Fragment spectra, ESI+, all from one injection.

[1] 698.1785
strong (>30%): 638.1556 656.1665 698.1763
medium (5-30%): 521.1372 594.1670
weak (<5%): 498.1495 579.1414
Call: Mass differences fit C2H2O to 656.1665, C2H4O2 to 638.1556. Formula: undetermined. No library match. RT = 55 s

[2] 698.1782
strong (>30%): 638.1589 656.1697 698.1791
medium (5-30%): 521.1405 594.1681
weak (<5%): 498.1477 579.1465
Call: Mass differences fit C2H2O to 656.1697, C2H4O2 to 638.1589. Formula: undetermined. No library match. RT = 66 s

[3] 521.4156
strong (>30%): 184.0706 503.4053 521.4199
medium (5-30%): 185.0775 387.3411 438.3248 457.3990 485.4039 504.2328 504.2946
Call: Mass differences fit H2O to 503.4053, CH2O2 + H2O to 457.3990. Formula: undetermined. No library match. RT = 75 s

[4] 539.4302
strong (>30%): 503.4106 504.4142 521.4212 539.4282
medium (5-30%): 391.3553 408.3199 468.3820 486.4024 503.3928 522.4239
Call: Mass differences fit H2O to 521.4212, 2 H2O to 503.4106. Formula: undetermined. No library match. RT = 91 s

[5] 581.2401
strong (>30%): 283.1076 [C16H15N2O3+] 581.2372 [precursor]
medium (5-30%): 241.0969 [C14H13N2O2+] 253.0964 [C15H13N2O2+] 295.1062 [C17H15N2O3+] 297.1228 [C17H17N2O3+] 537.2545
weak (<5%): 229.0956 255.1139 [C15H15N2O2+] 522.2271
Call: C33H33N4O6+; most likely C33H32N4O6 as [M+H]+. No structure assigned. Class: Tetrapyrroles and derivatives. RT = 91 s.
Chance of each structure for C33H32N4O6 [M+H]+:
C#CC1=C(C)C(=O)NC1=Cc1[nH]c(C=C2N=C(C=C3NC(=O)C(C=C)=C3C)C(C)=C2CCC(=O)O)c(CCC(=O)O)c1C (in silico), p=0.07
C=CC1=C(C)C(=Cc2[nH]c(C=C3NC(=O)C(C=CC(=O)O)=C3C)c(C)c2C=C)N=C1C=C1NC(=O)C(CCC(=O)O)=C1C (in silico), p=0.03
none of these, p=0.90

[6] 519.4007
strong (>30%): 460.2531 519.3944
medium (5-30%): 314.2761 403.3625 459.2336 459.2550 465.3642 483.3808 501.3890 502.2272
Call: Mass differences fit H2O to 501.3890, 2 H2O to 483.3808. Formula: undetermined. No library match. RT = 96 s

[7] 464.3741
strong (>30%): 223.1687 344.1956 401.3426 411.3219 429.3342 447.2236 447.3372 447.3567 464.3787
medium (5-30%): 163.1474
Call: Best ion formula, uncertain: C28H50NO4+. RT = 118 s

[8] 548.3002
strong (>30%): 119.0855 [C9H11+] 531.2722 [C33H39O6+]
medium (5-30%): 133.0648 [C9H9O+] 263.1271 [C15H19O4+] 307.1174 [C16H19O6+] 397.2007 [C24H29O5+] 411.1790 [C24H27O6+] 548.2991 [precursor]
weak (<5%): 235.1469
Call: C33H42NO6+; most likely C33H38O6 as [M+NH4]+. No structure assigned. RT = 124 s

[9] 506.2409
strong (>30%): 321.0289 [C11H15O7P2+] 377.0917 [C15H23O7P2+] 433.1540 [C19H31O7P2+] 489.2167 [C23H39O7P2+]
medium (5-30%): 147.0203 [C5H8O3P+] 335.1772 [C19H28O3P+] 506.2417 [precursor]
weak (<5%): 223.0522 271.2067 279.1150 [C15H20O3P+]
Call: C23H42NO7P2+; most likely C23H38O7P2 as [M+NH4]+. No structure assigned. RT = 126 s.
Chance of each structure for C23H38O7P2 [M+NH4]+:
CC(C)(C)c1cc(C(C)(C)C)c(OP2OCC3(CO2)COP(=O)(O)OC3)c(C(C)(C)C)c1 (in silico), p=0.18
none of these, p=0.82

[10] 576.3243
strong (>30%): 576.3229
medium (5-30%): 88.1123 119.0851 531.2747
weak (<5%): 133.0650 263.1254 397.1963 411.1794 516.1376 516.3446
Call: By mass alone: 119.0851 C9H11+, 88.1123 C5H14N+. Formula: undetermined. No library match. RT = 130 s

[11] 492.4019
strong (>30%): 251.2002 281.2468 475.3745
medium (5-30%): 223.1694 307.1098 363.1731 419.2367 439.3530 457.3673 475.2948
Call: Mass differences fit NH3 to 475.3745, H2O + NH3 to 457.3673. Formula: undetermined. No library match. RT = 131 s

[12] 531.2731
strong (>30%): 119.0859 [C9H11+] 531.2748 [precursor]
medium (5-30%): 133.0649 [C9H9O+] 397.2013 [C24H29O5+] 411.1782 [C24H27O6+]
weak (<5%): 235.1481 [C18H19+] 243.1027 263.1289 [C15H19O4+] 307.1195 [C16H19O6+] 472.2840
Call: Best ion formula, uncertain: C33H39O6+. This ion alone may not settle the call. RT = 132 s

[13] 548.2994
strong (>30%): 119.0854 [C9H11+] 531.2729 [C33H39O6+]
medium (5-30%): 133.0643 [C9H9O+] 263.1278 [C15H19O4+] 397.2008 [C24H29O5+] 411.1803 [C24H27O6+] 489.2859 548.3011 [precursor]
weak (<5%): 235.1485 307.1185
Call: C33H42NO6+; most likely C33H38O6 as [M+NH4]+. No structure assigned. RT = 145 s

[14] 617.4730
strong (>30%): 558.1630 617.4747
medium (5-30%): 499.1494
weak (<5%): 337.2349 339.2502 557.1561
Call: Ion formula C36H66NaO6+; adduct and structure open. This ion alone may not settle the call. RT = 147 s

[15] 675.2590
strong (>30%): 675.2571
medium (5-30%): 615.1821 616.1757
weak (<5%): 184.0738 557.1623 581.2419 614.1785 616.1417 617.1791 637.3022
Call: Best ion formula, uncertain: C33H50KO8P2+. This ion alone may not settle the call. RT = 159 s

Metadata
Species: Homo sapiens
Clinical group: Coats disease
Title: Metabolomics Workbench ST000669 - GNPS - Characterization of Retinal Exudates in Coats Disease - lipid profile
Keywords: Metabolomics Workbench, ST000669, MS analysis
